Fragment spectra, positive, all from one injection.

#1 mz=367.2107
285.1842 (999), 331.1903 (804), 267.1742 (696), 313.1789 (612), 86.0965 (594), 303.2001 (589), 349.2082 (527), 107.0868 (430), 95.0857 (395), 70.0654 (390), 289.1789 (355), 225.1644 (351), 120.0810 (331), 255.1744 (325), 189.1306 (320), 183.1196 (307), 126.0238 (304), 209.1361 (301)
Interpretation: Mass differences fit 2 H2O to 331.1903, 3 H2O to 313.1789. Fragments with one fitting formula: 95.0857 C7H11+, 86.0965 C5H12N+, 70.0654 C4H8N+. Commonly read as 86.0965 (leucine or isoleucine immonium), 70.0654 (proline immonium), though other structures fit. tR 2.9 min.

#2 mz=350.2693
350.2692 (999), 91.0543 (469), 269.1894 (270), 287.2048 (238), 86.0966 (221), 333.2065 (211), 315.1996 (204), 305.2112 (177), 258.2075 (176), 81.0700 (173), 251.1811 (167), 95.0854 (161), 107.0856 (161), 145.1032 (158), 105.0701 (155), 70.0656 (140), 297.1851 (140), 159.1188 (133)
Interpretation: Best ion formula, uncertain: C21H36NO3+. tR 2.9 min.

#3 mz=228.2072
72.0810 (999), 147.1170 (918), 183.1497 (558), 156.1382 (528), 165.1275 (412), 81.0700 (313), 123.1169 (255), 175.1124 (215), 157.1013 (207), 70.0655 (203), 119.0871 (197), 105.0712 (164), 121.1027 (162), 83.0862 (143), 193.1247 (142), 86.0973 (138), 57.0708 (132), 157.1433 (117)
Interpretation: Best ion formula, uncertain: C12H26N3O+. This spectrum alone may not be enough to confirm it. tR 2.9 min.

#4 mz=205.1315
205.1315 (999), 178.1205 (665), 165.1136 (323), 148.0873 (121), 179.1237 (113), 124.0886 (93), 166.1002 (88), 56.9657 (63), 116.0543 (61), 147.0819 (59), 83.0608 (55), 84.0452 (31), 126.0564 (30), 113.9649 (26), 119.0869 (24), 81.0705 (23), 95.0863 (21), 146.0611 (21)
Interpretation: Best ion formula, uncertain: C10H18N2NaO+. This scan alone may not settle the call. tR 3.0 min.

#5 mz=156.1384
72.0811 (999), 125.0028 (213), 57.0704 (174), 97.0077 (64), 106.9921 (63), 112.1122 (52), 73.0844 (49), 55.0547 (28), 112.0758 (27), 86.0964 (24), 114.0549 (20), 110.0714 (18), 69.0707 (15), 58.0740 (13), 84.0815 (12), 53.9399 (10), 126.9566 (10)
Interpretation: Ion C9H18NO+, likely [M+H]+ of C9H17NO; structure open. tR 3.0 min.

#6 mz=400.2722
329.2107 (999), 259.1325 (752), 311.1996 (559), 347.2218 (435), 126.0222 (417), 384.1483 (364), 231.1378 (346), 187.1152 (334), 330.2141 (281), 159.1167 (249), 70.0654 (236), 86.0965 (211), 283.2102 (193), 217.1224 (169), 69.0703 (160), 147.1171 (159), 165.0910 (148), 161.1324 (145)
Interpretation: Best ion formula, uncertain: C21H38NO6+. This scan alone may not settle the call. tR 3.0 min.

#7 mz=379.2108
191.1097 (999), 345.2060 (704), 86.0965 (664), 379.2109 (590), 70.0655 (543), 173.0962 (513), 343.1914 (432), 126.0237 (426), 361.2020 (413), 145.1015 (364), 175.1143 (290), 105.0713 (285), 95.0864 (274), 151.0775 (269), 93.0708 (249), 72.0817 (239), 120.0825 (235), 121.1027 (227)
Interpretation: Mass differences fit H2O to 361.2020, 2 H2O to 343.1914. Fragments with one fitting formula: 145.1015 C11H13+, 86.0965 C5H12N+, 70.0655 C4H8N+. Commonly read as 86.0965 (leucine or isoleucine immonium), 70.0655 (proline immonium), though other structures fit. tR 3.0 min.

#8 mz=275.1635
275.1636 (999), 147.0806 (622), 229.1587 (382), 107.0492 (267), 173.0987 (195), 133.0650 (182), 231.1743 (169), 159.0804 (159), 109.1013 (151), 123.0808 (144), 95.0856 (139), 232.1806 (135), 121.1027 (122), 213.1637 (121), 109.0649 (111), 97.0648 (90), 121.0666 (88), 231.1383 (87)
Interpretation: Mass differences fit CO2 to 231.1743, CH2O2 to 229.1587. Fragments with one fitting formula: 109.1013 C8H13+, 95.0856 C7H11+. tR 3.0 min.

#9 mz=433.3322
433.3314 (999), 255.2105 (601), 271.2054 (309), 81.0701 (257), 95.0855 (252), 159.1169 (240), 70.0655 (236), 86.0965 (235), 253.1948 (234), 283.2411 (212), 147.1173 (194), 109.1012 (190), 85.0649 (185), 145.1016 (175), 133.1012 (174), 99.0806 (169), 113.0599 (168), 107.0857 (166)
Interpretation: Fragments with one fitting formula: 159.1169 C12H15+, 95.0855 C7H11+, 81.0701 C6H9+. tR 3.0 min.

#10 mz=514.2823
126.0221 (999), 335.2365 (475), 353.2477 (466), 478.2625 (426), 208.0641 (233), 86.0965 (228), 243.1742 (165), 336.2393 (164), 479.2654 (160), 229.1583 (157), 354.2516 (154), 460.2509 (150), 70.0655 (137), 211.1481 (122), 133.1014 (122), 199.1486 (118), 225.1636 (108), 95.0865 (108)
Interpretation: Tentatively 7-oxo-taurodeoxycholate, CC(CCC(=O)NCCS(=O)(=O)O)C1CCC2C3C(=O)CC4CC(O)CCC4(C)C3CC(O)C12C (C26H43NO7S, [M+H]+). Class: Steroids and steroid derivatives. tR 3.0 min.
Candidates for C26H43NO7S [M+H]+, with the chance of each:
7-oxo-taurodeoxycholate, CC(CCC(=O)NCCS(=O)(=O)O)C1CCC2C3C(=O)CC4CC(O)CCC4(C)C3CC(O)C12C: 0.64
something else: 0.36

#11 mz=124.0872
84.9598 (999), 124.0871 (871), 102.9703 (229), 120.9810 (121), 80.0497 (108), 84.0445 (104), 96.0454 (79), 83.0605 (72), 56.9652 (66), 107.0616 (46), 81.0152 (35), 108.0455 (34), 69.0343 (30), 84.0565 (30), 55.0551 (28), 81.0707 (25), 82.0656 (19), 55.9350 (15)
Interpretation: Best ion formula, uncertain: C6H10N3+. This spectrum alone may not be enough to confirm it. tR 3.0 min.

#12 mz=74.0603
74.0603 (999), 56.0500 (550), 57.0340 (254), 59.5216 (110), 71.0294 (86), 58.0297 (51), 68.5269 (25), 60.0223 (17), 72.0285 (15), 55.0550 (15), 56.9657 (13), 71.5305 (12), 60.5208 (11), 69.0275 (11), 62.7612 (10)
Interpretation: Ion C3H8NO+, likely [M+H]+ of C3H7NO; structure open. tR 3.0 min.
Candidates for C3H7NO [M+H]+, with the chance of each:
Aminoacetone, CC(=O)CN: 0.27
Propanamide, CCC(N)=O: 0.04
3-Aminopropanal, NCCC=O: 0.03
something else: 0.66

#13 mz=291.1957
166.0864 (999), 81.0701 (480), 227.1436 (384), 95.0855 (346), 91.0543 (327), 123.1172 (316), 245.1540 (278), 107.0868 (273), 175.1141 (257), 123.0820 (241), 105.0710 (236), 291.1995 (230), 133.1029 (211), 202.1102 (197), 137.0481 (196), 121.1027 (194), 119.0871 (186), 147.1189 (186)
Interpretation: Mass differences fit C2H6O to 245.1540. Fragments with one fitting formula: 95.0855 C7H11+, 91.0543 C7H7+, 81.0701 C6H9+. Commonly read as 91.0543 (benzyl or tropylium), though other structures fit. tR 3.0 min.

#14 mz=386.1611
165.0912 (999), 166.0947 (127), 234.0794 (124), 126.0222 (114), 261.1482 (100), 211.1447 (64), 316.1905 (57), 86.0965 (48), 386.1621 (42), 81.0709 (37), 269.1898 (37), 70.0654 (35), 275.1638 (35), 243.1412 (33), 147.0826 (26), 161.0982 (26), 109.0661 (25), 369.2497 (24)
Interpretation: Tentatively alpha-CEHC taurine, Cc1c(C)c2c(c(C)c1O)CCC(C)(CCC(=O)NCCS(=O)(=O)O)O2 (C18H27NO6S, [M+H]+). tR 3.0 min.
Candidates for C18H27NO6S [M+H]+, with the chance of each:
alpha-CEHC taurine, Cc1c(C)c2c(c(C)c1O)CCC(C)(CCC(=O)NCCS(=O)(=O)O)O2: 0.67
something else: 0.33

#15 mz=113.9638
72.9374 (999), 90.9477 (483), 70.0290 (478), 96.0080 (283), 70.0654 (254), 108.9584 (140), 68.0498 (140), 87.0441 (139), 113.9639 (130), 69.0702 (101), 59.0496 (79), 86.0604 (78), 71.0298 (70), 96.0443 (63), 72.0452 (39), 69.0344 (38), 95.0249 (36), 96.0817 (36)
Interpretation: Probably not a sample metabolite as such: iron adduct ion, FeC2H4NO+. tR 3.0 min.

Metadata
Species: Mus musculus
Mass spectrometer: Q-Exactive
Preparation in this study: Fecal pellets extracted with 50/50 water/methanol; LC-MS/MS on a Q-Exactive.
Run details: extract: 50/50 water/methanol; dose: 8 weeks; genotype: LDLR knockout; material: feces; latitude and longitude as deposited: 32.84 N, 117.26 W; medium: high-fat diet; cage: 4; treatment: room air control; time: collection 11; setting: On counter
Data set: Mouse Fecal Metabolites
